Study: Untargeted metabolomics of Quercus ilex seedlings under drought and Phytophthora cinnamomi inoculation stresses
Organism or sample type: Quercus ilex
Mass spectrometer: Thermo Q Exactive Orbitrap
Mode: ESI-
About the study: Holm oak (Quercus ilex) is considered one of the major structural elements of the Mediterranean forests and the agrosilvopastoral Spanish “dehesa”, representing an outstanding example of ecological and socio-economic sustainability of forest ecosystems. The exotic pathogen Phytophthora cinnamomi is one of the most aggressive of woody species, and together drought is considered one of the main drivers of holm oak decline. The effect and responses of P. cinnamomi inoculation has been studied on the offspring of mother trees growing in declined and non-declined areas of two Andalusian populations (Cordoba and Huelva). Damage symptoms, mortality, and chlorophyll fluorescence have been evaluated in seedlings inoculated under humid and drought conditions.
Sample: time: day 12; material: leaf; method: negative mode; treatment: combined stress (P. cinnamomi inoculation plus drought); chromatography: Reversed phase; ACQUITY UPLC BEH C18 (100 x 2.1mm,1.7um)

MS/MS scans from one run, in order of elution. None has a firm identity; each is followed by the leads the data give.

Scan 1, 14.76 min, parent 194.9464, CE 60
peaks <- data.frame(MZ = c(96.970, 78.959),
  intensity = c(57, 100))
Reads as inorganic or metal-containing ion. Estimated probability 0.80.

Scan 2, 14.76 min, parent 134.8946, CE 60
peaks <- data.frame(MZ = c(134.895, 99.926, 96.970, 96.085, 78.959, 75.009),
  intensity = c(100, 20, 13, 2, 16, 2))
Reads as inorganic or metal-containing ion. Estimated probability 0.80.

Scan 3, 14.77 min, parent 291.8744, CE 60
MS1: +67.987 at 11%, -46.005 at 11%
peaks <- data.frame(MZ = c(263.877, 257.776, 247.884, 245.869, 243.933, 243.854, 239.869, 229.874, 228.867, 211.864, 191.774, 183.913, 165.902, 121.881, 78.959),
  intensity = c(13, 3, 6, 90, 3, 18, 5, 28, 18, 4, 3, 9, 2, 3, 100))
Reads as inorganic or metal-containing ion. Estimated probability 0.80.

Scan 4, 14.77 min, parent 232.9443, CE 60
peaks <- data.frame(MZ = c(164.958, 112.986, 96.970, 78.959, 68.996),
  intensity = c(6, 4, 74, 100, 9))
Reads as inorganic or metal-containing ion. Estimated probability 0.80.

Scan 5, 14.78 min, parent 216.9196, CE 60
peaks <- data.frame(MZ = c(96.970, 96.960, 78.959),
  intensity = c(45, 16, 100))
Reads as inorganic or metal-containing ion. Estimated probability 0.80. The spectrum may be mixed.

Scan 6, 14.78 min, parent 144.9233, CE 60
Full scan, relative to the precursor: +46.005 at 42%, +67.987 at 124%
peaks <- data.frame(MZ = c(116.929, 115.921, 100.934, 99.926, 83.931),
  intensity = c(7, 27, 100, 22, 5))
Reads as inorganic or metal-containing ion. Estimated probability 0.80.

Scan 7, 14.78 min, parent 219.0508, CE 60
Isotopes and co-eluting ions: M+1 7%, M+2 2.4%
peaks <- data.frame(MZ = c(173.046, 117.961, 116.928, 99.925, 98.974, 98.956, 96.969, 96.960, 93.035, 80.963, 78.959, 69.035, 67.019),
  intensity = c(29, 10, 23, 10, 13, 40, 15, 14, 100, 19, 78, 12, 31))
Neutral losses: CH2O2 to 173.046. Ion formula C8H11O7-; adduct and structure open. Some main peaks are unassigned, so the spectrum may be mixed.

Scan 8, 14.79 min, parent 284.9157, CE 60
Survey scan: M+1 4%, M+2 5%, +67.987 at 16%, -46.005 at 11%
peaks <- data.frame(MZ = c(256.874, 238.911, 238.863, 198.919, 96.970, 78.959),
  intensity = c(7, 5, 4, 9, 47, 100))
Reads as inorganic or metal-containing ion. Estimated probability 0.80.

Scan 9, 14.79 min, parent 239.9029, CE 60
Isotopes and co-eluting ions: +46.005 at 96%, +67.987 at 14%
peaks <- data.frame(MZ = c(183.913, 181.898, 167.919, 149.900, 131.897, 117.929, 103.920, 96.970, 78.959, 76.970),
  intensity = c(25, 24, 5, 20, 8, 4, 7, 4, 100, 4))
Reads as inorganic or metal-containing ion. Estimated probability 0.80.

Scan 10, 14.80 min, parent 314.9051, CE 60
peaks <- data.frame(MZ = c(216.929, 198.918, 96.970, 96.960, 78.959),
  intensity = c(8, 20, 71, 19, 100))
Reads as inorganic or metal-containing ion. Estimated probability 0.80.

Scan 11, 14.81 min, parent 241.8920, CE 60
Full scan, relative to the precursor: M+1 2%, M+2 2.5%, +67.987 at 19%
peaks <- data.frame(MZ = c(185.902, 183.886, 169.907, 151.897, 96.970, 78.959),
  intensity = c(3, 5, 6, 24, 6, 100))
Reads as inorganic or metal-containing ion. Estimated probability 0.80.

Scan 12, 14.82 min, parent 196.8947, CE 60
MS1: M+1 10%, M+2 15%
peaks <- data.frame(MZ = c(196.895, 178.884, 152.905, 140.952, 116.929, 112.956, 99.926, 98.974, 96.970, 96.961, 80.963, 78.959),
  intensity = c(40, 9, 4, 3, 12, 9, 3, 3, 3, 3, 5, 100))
Reads as inorganic or metal-containing ion. Estimated probability 0.80.

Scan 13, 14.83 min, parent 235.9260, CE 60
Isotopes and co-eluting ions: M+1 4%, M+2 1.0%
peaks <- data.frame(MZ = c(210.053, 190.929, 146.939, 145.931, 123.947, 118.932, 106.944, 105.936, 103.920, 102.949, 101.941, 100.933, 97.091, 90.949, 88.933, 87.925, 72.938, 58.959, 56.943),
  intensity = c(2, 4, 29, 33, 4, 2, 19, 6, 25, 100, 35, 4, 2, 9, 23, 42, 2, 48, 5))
Reads as inorganic or metal-containing ion. Estimated probability 0.80.

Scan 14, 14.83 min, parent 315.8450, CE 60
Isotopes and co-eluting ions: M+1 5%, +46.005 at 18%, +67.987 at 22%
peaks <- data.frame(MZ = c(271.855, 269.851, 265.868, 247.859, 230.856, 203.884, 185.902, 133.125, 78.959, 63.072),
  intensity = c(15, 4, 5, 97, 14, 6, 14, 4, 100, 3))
Reads as inorganic or metal-containing ion. Estimated probability 0.80.

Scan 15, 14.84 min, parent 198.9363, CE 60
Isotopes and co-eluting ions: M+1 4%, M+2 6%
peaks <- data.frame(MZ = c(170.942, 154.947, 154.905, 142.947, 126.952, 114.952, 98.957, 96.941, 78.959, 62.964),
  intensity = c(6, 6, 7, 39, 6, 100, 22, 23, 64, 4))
Reads as inorganic or metal-containing ion. Estimated probability 0.80.

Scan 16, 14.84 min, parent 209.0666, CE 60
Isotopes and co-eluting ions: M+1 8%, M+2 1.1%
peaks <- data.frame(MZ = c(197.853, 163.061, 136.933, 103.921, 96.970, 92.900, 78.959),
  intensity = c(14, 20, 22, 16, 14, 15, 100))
Neutral losses: CH2O2 to 163.061. Ion formula C7H13O7-; adduct and structure open. Some main peaks are unassigned, so the spectrum may be mixed.

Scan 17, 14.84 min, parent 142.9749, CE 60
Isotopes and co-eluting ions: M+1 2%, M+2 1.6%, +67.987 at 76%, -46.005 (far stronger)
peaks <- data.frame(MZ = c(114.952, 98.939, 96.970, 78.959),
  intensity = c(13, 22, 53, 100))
Neutral losses: CH2O2 to 96.970, CH2O2 + H2O to 78.959. Best ion formula, uncertain: CH4O6P-. Estimated probability 0.87.

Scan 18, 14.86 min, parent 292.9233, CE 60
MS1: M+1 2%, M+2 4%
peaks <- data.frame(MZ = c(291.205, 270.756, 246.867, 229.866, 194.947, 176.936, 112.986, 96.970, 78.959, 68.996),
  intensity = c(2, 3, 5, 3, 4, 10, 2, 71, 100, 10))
Reads as inorganic or metal-containing ion. Estimated probability 0.80.

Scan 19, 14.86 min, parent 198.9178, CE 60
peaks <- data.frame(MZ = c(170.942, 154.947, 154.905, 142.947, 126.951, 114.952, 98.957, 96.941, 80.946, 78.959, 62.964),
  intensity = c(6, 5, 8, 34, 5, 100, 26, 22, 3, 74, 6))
Reads as inorganic or metal-containing ion. Estimated probability 0.80. The spectrum may be mixed.
